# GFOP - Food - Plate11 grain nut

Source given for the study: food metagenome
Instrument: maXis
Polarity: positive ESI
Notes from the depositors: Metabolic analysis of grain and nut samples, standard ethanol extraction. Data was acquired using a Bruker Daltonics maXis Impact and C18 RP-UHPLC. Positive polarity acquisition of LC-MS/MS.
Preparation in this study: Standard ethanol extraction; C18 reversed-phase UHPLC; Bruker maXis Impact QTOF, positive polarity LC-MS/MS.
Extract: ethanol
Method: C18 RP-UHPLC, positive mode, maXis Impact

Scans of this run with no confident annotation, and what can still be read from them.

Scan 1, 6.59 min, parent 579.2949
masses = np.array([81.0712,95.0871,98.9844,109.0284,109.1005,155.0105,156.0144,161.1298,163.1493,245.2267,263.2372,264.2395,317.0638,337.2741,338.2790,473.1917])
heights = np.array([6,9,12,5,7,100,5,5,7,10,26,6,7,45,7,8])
ann = ["","","H4O4P+","C6H5O2+","C8H13+","C3H8O5P+","","","C12H19+","C18H29+","C18H31O+","","C9H18O10P+","C21H37O3+","",""]
Interpretation: Ion formula probably C27H48O11P+.

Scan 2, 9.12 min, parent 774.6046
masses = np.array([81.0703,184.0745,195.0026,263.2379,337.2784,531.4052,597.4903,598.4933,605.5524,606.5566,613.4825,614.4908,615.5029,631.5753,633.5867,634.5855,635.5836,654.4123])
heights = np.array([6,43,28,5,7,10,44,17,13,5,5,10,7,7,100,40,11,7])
ann = ["C6H9+","C5H15NO4P+","","C18H31O+","","","","","C39H73O4+","","C32H70O8P+","C35H69NO5P+","","","C41H77O4+","","",""]
Interpretation: Ion formula probably C43H85NO8P+.

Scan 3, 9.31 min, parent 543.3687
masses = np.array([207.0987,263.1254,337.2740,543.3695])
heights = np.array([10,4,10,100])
ann = ["C10H16NaO3+","C13H20NaO4+","","C31H52NaO6+ precursor"]
Interpretation: Ion formula probably C31H52NaO6+.

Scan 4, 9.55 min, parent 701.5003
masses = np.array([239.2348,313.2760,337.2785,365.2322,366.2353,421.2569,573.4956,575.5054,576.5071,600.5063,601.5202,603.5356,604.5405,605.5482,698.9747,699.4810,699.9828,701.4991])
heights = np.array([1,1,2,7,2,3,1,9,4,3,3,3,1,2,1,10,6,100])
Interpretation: No annotation.

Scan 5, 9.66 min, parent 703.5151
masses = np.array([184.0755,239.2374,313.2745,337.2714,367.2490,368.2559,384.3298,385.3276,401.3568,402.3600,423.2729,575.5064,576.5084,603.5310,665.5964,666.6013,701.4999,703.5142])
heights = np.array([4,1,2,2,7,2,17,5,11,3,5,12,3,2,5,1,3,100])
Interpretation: Unknown.

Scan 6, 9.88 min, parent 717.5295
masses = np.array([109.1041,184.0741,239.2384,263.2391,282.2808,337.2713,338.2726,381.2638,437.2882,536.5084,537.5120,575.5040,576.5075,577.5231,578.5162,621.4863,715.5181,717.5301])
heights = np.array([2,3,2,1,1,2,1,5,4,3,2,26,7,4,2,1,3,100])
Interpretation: Ion formula probably C39H75NO8P+. The selected precursor is its M+1 isotope peak.

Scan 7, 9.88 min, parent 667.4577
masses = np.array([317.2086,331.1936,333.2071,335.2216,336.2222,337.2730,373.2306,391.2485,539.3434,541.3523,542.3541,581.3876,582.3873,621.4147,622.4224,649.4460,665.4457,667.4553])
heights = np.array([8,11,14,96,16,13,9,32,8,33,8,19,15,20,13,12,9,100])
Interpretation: Mass differences fit H2O to 649.4460, C2H6O to 621.4147.

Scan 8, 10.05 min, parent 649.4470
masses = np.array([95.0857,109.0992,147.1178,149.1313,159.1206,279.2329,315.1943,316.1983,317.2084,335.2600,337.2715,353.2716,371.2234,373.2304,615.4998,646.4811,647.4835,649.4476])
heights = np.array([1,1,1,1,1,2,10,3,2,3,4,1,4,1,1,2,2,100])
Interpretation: Low-mass fragments fit 147.1178 C11H15+, 95.0857 C7H11+.

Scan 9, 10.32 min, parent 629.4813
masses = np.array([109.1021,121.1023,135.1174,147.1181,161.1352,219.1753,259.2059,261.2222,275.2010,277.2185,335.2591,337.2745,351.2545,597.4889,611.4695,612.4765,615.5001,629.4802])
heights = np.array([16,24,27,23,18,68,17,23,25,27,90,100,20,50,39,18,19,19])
ann = ["C8H13+","C9H13+","C10H15+","C11H15+","","C15H23O+","C18H27O+","C18H29O+","C18H27O2+","C18H29O2+","C21H35O3+","C21H37O3+","C21H35O4+","","C39H63O5+ (H2O lost)","C39H64O5+•","","C39H65O6+ precursor"]
Interpretation: Ion formula probably C39H65O6+.

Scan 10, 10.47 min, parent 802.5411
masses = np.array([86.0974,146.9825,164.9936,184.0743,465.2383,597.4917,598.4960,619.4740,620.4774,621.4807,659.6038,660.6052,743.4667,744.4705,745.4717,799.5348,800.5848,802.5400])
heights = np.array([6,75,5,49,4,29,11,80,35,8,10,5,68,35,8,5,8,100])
ann = ["C5H12N+","C2H5NaO4P+","C2H7NaO5P+","","C23H39NaO6P+","","","","","","","","C41H69NaO8P+ (C3H9N lost)","C41H70NaO8P+•","","","","C44H78NNaO8P+ precursor"]
Interpretation: C44H78NNaO8P+; most likely C44H78NO8P as [M+Na]+. No structure assigned.

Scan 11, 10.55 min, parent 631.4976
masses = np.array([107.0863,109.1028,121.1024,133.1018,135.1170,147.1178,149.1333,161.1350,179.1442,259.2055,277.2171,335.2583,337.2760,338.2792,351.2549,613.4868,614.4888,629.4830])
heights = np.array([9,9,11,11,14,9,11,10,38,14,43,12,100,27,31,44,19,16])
ann = ["C8H11+","","C9H13+","C10H13+","C10H15+","C11H15+","C11H17+","","C12H19O+","C18H27O+","C18H29O2+","C21H35O3+","C21H37O3+","","C21H35O4+","C39H65O5+ (H2O lost)","",""]
Interpretation: Ion formula probably C39H67O6+.

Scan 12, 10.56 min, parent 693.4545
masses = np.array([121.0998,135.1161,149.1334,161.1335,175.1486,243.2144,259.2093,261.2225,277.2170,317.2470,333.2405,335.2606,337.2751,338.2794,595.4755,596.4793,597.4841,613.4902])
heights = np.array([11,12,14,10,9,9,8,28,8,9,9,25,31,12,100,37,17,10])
ann = ["","","C11H17+","C12H17+","C13H19+","","","C18H29O+","C18H29O2+","C21H33O2+","","C21H35O3+","C21H37O3+","","C39H63O4+ (H3PO4 lost)","","",""]
Interpretation: Likely the lipid PA 36:6 (C39H65O8P, [M+H]+).

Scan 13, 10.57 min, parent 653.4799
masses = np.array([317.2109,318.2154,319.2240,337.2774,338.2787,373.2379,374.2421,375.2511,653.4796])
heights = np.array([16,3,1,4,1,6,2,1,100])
ann = ["","","C18H32NaO3+","","","","","C21H36NaO4+","C39H66NaO6+ precursor"]
Interpretation: Ion formula probably C39H66NaO6+.

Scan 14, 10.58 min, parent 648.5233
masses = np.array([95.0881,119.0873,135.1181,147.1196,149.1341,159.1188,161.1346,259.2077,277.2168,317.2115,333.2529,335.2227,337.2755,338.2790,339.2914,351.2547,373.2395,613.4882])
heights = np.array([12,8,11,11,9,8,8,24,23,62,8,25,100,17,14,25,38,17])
ann = ["","","C10H15+","","","","","C18H27O+","C18H29O2+","C20H29O3+","","C20H31O4+","C21H37O3+","","C21H39O3+","C21H35O4+","","C39H65O5+ (H2O + NH3 lost)"]
Interpretation: C39H70NO6+; most likely C39H66O6 as [M+NH4]+. No structure assigned.

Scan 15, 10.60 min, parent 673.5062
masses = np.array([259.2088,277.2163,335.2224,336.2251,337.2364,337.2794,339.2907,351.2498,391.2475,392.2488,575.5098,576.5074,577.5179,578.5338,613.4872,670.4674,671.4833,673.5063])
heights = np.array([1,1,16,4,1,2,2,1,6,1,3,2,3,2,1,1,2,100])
ann = ["","","C20H31O4+","","","","C21H39O3+","C19H36NaO4+","","","","","","","C39H65O5+ (H5NaO2 lost)","","","C39H70NaO7+ precursor"]
Interpretation: C39H70NaO7+; most likely C39H70O7 as [M+Na]+. No structure assigned.
